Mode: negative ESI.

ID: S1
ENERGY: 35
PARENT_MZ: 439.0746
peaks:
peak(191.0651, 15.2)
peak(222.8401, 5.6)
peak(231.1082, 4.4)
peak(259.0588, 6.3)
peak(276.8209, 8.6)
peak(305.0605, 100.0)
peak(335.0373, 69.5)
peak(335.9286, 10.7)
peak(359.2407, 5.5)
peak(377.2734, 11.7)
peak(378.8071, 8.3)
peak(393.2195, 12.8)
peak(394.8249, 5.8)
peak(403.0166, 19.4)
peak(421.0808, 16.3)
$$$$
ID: Formula candidates: C17H19N4O6S2-, score 0.18. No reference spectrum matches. RT 15.7 min.

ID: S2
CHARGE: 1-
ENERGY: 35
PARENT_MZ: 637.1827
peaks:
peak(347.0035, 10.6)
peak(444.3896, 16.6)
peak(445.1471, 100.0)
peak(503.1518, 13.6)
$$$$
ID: Formula candidates: C35H29N2O10-, score 0.17. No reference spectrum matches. RT 15.7 min.

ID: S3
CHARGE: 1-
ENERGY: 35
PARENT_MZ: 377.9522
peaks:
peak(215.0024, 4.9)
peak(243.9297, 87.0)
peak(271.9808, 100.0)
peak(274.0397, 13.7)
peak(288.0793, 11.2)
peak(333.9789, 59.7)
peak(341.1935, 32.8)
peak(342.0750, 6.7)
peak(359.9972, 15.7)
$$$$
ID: Formula candidates: C12H9ClNO7S2-, score 0.13. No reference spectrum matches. RT 15.7 min.

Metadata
Listed for the study as a whole: Petroselinum crispum, blank sample
MS platform: LTQ-FT (Thermo Fisher Scientific)
Run details: cultivar: Paramount; treatment: cultivation shelf grown; tissue: root
Data set: LC-MS analysis of parsley
